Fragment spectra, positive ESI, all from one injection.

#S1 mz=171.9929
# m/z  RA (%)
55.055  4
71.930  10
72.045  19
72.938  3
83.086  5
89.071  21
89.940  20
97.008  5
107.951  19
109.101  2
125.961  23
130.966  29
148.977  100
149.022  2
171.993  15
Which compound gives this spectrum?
Likely iron adduct ion: FeC4H8N2O2+. Estimated probability 0.90. It comes off at 5.9 min.

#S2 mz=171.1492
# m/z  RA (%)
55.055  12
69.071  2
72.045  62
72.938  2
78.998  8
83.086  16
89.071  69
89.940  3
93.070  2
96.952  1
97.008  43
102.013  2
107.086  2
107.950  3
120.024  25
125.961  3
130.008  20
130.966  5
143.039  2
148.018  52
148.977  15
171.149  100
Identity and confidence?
Ion C9H19N2O+, likely [M+H]+ of C9H18N2O; structure open. It comes off at 6.0 min.

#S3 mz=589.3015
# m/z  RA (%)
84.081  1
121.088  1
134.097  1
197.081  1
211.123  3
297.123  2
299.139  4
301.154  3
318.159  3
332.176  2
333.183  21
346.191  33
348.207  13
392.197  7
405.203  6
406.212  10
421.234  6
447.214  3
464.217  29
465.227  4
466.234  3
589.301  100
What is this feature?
Ion C33H41N4O6+, likely [M+H]+ of C33H40N4O6; structure open. It comes off at 6.0 min.

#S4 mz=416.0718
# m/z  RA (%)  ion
51.024  2
78.034  20
80.050  3
92.050  2
96.045  8  C5H6NO+
108.045  5  C6H6NO+
123.032  3
124.039  6  C6H6NO2+
125.047  10  C6H7NO2+•
126.055  2
135.055  3  C7H7N2O+
140.034  2
168.065  80
185.052  72
232.027  23
416.071  100  C16H16F2N3O6S+ precursor
Best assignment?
Ion formula probably C16H16F2N3O6S+. Class: Benzimidazoles. Estimated probability 0.83. It comes off at 6.0 min.

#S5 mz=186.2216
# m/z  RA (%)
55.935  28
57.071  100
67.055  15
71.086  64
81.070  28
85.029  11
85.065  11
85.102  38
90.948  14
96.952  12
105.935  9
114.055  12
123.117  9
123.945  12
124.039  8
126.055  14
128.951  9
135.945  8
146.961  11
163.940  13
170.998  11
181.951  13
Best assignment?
The ion is C12H28N+. It comes off at 6.0 min.

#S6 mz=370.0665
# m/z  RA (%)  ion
67.055  4  C5H7+
69.071  4
81.070  9  C6H9+
93.058  6
95.086  9  C7H11+
105.070  4
108.045  6  C6H6NO+
109.101  8
119.086  4
120.045  5  C7H6NO+
121.052  26  C7H7NO+•
124.039  9  C6H6NO2+
135.117  6
138.055  17  C7H8NO2+
139.063  22  C7H9NO2+•
147.117  9
154.050  8
161.133  7
170.998  4
185.052  8
186.022  100
370.065  9  C15H14F2N3O4S+ precursor
Annotation?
Tentatively COc1c(CS(=O)c2nc3ccc(OC(F)F)cc3[nH]2)[nH]ccc1=O (C15H13F2N3O4S, [M+H]+). Class: Benzimidazoles. Estimated probability 0.56. It comes off at 6.0 min.
Ranked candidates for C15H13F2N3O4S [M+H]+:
COc1c(CS(=O)c2nc3ccc(OC(F)F)cc3[nH]2)[nH]ccc1=O, p=0.56
COc1ccnc(CS(=O)c2nc3ccc(OC(F)F)cc3[nH]2)c1O (in silico), p=0.03
none of these, p=0.41

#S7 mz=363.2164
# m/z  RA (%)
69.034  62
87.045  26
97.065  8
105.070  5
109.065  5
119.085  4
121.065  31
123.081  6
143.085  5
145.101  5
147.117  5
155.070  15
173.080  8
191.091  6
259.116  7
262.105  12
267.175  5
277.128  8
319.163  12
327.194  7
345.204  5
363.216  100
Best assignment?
Ranked ion formulas (unconfirmed): C21H31O5+ (score 0.90, explains 48%). Top candidate: [M+H]+ of C21H30O5. If C21H31O5+: fragment formulas: 267.175 C19H23O+, 191.091 C8H15O5+, 155.070 C8H11O3+, 147.117 C11H15+, 145.101 C11H13+, 143.085 C11H11+, 123.081 C8H11O+, 121.065 C8H9O+, 119.085 C9H11+, 109.065 C7H9O+, 105.070 C8H9+, 97.065 C6H9O+, 87.045 C4H7O2+, 69.034 C4H5O+. It comes off at 6.0 min.

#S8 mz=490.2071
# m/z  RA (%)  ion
69.071  23  C5H9+
73.029  2
84.081  7  C5H10N+
86.097  14  C5H12N+
96.946  5
96.953  4
103.054  3  C8H7+
112.076  49  C6H10NO+
131.049  9  C9H7O+
138.091  2
141.070  27  C11H9+
161.059  4  C10H9O2+
163.075  7  C10H11O2+
164.107  5  C10H14NO+
169.065  56  C12H9O+
187.075  3
197.060  21  C13H9O2+
201.091  17
211.074  2
229.086  73  C14H13O3+
314.174  54  C16H26O6+•
490.206  100  C25H32NO9+ precursor
Best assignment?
Ion C25H32NO9+, likely [M+H]+ of C25H31NO9; structure open. Class: Organooxygen compounds. Estimated probability 0.88. It comes off at 6.0 min.
Ranked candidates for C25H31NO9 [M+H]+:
COc1cc(C=CC=CC=CC(=O)N2CCCCC2)ccc1OC1OC(C(=O)O)C(O)C(O)C1O (in silico), p=0.15
none of these, p=0.85

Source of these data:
Organism or sample type: Homo sapiens
Study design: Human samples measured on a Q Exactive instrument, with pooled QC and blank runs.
Method: Q Exactive
Project: data grenoble-08-06-2020-blabla
